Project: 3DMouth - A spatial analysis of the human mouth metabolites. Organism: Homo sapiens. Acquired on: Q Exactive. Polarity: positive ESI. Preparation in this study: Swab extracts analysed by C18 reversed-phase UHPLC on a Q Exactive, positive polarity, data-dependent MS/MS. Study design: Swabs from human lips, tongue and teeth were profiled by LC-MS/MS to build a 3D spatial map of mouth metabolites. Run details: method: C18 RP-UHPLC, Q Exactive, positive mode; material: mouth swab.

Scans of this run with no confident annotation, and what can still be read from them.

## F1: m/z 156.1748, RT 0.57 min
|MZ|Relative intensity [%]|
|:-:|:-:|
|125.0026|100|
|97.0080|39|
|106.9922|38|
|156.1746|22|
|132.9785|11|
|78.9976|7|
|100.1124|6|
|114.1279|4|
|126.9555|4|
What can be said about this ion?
Composition C10H22N+; not identified further. Much of the strong signal is not assigned to this ion.

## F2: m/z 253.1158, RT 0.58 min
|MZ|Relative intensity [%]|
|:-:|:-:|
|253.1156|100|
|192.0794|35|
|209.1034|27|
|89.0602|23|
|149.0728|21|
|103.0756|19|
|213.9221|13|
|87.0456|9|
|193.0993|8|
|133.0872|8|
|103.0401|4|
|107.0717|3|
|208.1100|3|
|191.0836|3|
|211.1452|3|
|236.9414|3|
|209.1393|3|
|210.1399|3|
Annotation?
Small ions: 89.0602 C4H9O2+, 87.0456 C4H7O2+. Often a marker: 89.0602 (polyethylene glycol unit); isomers are possible. Formula candidates: C12H17N2O4+ (score 0.12, explains 76%).

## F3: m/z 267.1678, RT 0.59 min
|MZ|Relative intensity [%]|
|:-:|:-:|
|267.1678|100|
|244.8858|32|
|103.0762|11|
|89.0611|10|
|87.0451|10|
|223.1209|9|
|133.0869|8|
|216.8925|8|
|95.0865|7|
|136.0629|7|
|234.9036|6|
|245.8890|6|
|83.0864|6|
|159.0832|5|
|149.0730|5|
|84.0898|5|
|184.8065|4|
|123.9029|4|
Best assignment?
Small ions: 95.0865 C7H11+, 89.0611 C4H9O2+, 87.0451 C4H7O2+, 83.0864 C6H11+. Often a marker: 89.0611 (polyethylene glycol unit); isomers are possible.

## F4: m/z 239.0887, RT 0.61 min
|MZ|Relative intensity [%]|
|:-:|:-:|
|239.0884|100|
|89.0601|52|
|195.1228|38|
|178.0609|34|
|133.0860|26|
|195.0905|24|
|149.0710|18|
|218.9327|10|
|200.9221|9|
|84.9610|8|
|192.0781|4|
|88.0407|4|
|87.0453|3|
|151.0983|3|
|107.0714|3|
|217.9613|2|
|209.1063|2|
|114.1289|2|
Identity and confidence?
[M+Na]+ of C10H16O5; best candidate, uncertain: Lactone G (AA-DEG), O=C1CCCCC(=O)OCCOCCO1. Another ion of the same compound would help confirm this. Confidence 0.58.
Fragment ions: m/z 87.0453 C4H7O2+; m/z 89.0601 C4H9O2+; m/z 107.0714 C4H11O3+; m/z 151.0983 C6H15O4+ loss of C4HNaO; m/z 239.0884 C10H16NaO5+ precursor

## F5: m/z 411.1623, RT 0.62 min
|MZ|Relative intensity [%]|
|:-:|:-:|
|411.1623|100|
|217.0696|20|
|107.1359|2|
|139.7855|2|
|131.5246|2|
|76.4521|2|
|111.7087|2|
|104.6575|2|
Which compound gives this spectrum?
[M+Na]+ of C18H28O9; best candidate, uncertain: 1,4,7,14,17-pentaoxacyclotricosane-8,13,18,23-tetrone, O=C1CCCCC(=O)OCCOC(=O)CCCCC(=O)OCCOCCO1. Another ion of the same compound would help confirm this. Confidence 0.59.

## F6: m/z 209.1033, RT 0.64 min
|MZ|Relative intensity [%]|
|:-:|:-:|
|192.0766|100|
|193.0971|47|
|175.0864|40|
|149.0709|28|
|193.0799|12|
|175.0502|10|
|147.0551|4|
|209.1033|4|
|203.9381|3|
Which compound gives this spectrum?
Likely formula C9H12N4O2 ([M+H]+, ion C9H13N4O2+). Confidence 0.72.
Fragment ions: m/z 147.0551 C8H7N2O+ loss of CH6N2O; m/z 149.0709 C8H9N2O+ loss of CH4N2O; m/z 192.0766 C9H10N3O2+ loss of NH3; m/z 209.1033 C9H13N4O2+ precursor
Possible structures for C9H12N4O2 [M+H]+ (probability): [3-(carbamoylamino)-4-methylphenyl]urea, Cc1ccc(NC(N)=O)cc1NC(N)=O (0.41); [3-(carbamoylamino)-2-methylphenyl]urea, Cc1c(NC(N)=O)cccc1NC(N)=O (0.03); other (0.56)

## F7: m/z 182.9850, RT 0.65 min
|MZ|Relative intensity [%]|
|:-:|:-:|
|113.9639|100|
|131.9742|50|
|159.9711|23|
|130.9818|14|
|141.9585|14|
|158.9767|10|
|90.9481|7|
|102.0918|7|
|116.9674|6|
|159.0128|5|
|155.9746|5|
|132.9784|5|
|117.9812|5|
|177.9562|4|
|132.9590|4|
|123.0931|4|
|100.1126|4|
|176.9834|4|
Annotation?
Reads as inorganic or metal-containing ion. Confidence 0.80.

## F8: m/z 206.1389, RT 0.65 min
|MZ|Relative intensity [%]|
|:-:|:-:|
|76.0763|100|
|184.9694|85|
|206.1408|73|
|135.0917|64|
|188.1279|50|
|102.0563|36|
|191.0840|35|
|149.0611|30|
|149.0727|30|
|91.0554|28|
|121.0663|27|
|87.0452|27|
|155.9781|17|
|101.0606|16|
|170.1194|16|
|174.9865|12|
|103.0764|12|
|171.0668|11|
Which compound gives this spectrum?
[M+H]+ of C9H19NO4; best candidate, uncertain: Dexpanthenol, CC(C)(CO)C(O)C(=O)NCCCO. Confidence 0.56.
Fragment ions: m/z 76.0763 C3H10NO+; m/z 87.0452 C4H7O2+; m/z 91.0554 C7H7+; m/z 101.0606 C5H9O2+; m/z 102.0563 C4H8NO2+; m/z 103.0764 C5H11O2+; m/z 121.0663 C8H9O+ loss of CH11NO3; m/z 170.1194 C9H16NO2+ loss of 2 H2O; m/z 188.1279 C9H18NO3+ loss of H2O; m/z 206.1408 C9H20NO4+ precursor
Possible structures for C9H19NO4 [M+H]+ (probability): Dexpanthenol, CC(C)(CO)C(O)C(=O)NCCCO (0.56); other (0.44)
